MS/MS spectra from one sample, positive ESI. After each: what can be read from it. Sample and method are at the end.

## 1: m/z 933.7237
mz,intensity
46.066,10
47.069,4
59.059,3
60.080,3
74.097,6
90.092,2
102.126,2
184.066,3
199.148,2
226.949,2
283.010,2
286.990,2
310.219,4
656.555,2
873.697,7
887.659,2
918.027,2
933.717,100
Losses from the precursor: C2H4O2 to 873.697. Fragments with one fitting formula: 90.092 C4H12NO+, 74.097 C4H12N+, 60.080 C3H10N+, 59.059 C2H7N2+, 46.066 C2H8N+. Formula: undetermined. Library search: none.

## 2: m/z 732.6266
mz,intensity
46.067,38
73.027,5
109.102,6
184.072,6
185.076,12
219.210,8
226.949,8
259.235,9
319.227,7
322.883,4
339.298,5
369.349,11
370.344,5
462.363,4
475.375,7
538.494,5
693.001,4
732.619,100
Fragments with one fitting formula: 109.102 C8H13+, 73.027 C3H5O2+. Formula: undetermined. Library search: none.

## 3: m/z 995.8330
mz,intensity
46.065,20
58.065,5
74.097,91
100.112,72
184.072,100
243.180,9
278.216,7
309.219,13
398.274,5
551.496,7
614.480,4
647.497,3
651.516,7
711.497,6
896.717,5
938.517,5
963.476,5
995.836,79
Fragments with one fitting formula: 100.112 C6H14N+, 74.097 C4H12N+, 46.065 C2H8N+. Formula: undetermined. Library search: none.

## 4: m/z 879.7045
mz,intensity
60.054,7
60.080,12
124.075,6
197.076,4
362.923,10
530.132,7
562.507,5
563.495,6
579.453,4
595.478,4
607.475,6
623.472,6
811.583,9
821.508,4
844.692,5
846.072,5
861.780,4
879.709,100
Fragments with one fitting formula: 60.080 C3H10N+. Formula: undetermined. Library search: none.

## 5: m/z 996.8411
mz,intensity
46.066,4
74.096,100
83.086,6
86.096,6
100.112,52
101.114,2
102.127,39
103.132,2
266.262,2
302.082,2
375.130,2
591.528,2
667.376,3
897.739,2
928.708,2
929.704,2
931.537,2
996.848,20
Fragments with one fitting formula: 102.127 C6H16N+, 100.112 C6H14N+, 86.096 C5H12N+, 83.086 C6H11+, 74.096 C4H12N+. Formula: undetermined. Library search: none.

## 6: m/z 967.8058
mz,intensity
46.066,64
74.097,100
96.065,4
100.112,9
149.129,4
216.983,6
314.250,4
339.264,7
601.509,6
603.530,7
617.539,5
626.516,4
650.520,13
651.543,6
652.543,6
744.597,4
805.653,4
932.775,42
Fragments with one fitting formula: 100.112 C6H14N+, 74.097 C4H12N+, 46.066 C2H8N+. Formula: undetermined. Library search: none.

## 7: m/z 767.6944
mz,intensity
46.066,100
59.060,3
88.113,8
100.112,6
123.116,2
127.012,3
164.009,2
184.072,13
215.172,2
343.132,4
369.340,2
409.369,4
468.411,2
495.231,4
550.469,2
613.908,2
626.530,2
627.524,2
Fragments with one fitting formula: 100.112 C6H14N+, 88.113 C5H14N+, 46.066 C2H8N+. Formula: undetermined. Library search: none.

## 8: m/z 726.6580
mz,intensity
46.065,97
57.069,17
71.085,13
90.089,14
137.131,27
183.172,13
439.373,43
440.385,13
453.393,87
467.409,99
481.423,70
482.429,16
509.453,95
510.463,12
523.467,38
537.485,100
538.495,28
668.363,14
Composition C44H88NO6+; not identified further. Class: Glycerolipids. A better scan would help confirm this.
Peaks: m/z 537.485 C34H65O4+; m/z 523.467 C33H63O4+; m/z 509.453 C32H61O4+; m/z 481.423 C30H57O4+; m/z 467.409 C29H55O4+; m/z 453.393 C28H53O4+; m/z 137.131 C10H17+; m/z 71.085 C5H11+; m/z 57.069 C4H9+

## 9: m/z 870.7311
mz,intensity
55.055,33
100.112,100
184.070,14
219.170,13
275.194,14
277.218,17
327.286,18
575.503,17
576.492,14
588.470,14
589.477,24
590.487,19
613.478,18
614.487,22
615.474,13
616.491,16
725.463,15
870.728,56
Fragments with one fitting formula: 100.112 C6H14N+, 55.055 C4H7+. Formula: undetermined. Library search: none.

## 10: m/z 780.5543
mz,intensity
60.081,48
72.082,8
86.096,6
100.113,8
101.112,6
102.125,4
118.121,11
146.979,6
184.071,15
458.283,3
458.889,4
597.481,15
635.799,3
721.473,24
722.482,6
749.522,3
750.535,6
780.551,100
Probably PC 36:5, C44H79NO8P, as [M]+.
Peaks: m/z 780.551 C44H79NO8P+ (precursor); m/z 721.473 C41H70O8P+; m/z 100.113 C6H14N+; m/z 86.096 C5H12N+; m/z 72.082 C4H10N+; m/z 60.081 C3H10N+

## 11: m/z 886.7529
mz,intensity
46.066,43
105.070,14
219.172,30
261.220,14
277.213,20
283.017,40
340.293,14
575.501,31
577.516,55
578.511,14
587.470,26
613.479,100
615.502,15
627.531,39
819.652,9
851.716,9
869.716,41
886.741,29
Tentative composition C55H100NO7+. This spectrum alone may not be enough to confirm it.
Peaks: m/z 886.741 C55H100NO7+ (precursor); m/z 869.716 C55H97O7+; m/z 851.716 C55H95O6+; m/z 627.531 C41H71O4+; m/z 613.479 C39H65O5+; m/z 587.470 C37H63O5+; m/z 578.511 C36H68NO4+; m/z 577.516 C37H69O4+; m/z 575.501 C37H67O4+; m/z 261.220 C18H29O+; m/z 105.070 C8H9+

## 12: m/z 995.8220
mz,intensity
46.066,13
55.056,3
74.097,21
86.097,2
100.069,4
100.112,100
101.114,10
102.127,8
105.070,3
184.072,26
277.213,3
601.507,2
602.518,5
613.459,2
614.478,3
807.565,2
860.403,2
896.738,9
Fragments with one fitting formula: 102.127 C6H16N+, 100.112 C6H14N+, 74.097 C4H12N+, 46.066 C2H8N+. Formula: undetermined. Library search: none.

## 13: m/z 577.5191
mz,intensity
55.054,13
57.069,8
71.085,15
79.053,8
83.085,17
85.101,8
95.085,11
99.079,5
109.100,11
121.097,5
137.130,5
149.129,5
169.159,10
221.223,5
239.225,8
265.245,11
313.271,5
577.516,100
Tentative composition C37H69O4+.
Peaks: m/z 577.516 C37H69O4+ (precursor); m/z 313.271 C19H37O3+; m/z 169.159 C11H21O+; m/z 109.100 C8H13+; m/z 99.079 C6H11O+; m/z 95.085 C7H11+; m/z 85.101 C6H13+; m/z 83.085 C6H11+; m/z 79.053 C6H7+; m/z 71.085 C5H11+; m/z 57.069 C4H9+; m/z 55.054 C4H7+

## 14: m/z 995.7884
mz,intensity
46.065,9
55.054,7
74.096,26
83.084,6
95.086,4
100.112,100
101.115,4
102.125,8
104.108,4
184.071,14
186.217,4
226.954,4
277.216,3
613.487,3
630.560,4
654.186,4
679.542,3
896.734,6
Fragments with one fitting formula: 100.112 C6H14N+, 83.084 C6H11+, 74.096 C4H12N+, 55.054 C4H7+, 46.065 C2H8N+. Formula: undetermined. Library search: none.

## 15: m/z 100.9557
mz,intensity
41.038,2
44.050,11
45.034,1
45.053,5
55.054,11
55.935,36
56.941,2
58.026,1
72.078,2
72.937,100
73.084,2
Likely inorganic or metal-containing ion.

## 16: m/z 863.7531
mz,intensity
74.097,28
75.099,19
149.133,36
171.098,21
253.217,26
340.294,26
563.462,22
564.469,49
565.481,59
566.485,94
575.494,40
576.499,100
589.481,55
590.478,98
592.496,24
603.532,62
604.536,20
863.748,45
Fragments with one fitting formula: 149.133 C11H17+, 74.097 C4H12N+. Formula: undetermined. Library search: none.

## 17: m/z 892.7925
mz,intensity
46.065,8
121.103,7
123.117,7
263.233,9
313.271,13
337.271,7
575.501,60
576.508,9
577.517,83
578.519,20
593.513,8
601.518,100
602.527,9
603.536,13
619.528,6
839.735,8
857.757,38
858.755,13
Composition C55H106NO7+; not identified further. Class: Glycerolipids.
Peaks: m/z 858.755 C54H100NO6+; m/z 857.757 C55H101O6+; m/z 619.528 C39H71O5+; m/z 603.536 C39H71O4+; m/z 593.513 C37H69O5+; m/z 577.517 C37H69O4+; m/z 575.501 C37H67O4+; m/z 337.271 C21H37O3+; m/z 313.271 C19H37O3+; m/z 123.117 C9H15+

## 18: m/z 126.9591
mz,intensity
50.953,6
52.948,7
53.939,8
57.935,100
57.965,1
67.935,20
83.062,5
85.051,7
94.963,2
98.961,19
Likely inorganic or metal-containing ion.

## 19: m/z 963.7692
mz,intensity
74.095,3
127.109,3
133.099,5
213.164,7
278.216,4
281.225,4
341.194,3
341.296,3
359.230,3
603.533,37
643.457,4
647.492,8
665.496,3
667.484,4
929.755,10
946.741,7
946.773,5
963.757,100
Losses from the precursor: NH3 to 946.741. Formula: undetermined. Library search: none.

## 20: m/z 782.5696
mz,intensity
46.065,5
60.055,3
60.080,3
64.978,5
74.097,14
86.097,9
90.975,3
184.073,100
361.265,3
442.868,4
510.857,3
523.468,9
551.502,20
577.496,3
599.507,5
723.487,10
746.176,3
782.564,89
Likely formula C44H80NO8P ([M+H]+, ion C44H81NO8P+). Class: Glycerophospholipids.
Peaks: m/z 782.564 C44H81NO8P+ (precursor); m/z 551.502 C35H67O4+; m/z 523.468 C33H63O4+; m/z 184.073 C5H15NO4P+; m/z 86.097 C5H12N+; m/z 74.097 C4H12N+; m/z 46.065 C2H8N+

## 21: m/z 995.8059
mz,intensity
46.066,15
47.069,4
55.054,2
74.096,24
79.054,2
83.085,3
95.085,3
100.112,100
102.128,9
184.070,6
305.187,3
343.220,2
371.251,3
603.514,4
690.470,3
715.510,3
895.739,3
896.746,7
Fragments with one fitting formula: 102.128 C6H16N+, 100.112 C6H14N+, 74.096 C4H12N+, 46.066 C2H8N+. Formula: undetermined. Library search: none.

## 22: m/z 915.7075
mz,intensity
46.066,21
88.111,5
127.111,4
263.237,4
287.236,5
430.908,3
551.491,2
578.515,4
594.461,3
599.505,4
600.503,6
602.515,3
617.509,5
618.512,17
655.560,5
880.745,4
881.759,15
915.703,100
Fragments with one fitting formula: 88.111 C5H14N+, 46.066 C2H8N+. Formula: undetermined. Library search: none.

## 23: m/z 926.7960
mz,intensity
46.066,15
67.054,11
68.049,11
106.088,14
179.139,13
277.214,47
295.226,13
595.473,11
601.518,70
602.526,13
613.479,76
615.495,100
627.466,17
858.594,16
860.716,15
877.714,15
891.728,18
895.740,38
Fragments with one fitting formula: 67.054 C5H7+, 46.066 C2H8N+. Formula: undetermined. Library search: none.

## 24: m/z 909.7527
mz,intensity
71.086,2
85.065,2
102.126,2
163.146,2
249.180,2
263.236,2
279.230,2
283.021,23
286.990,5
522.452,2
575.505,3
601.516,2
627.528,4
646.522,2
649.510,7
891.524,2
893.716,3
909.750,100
Fragments with one fitting formula: 71.086 C5H11+. Formula: undetermined. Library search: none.

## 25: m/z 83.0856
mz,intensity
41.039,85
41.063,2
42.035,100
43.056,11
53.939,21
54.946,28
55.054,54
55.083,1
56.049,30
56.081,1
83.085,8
Composition C6H11+; not identified further.

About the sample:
Organism or sample type: Homo sapiens
Instrument: 6545 Q-TOF LC/MS
Project: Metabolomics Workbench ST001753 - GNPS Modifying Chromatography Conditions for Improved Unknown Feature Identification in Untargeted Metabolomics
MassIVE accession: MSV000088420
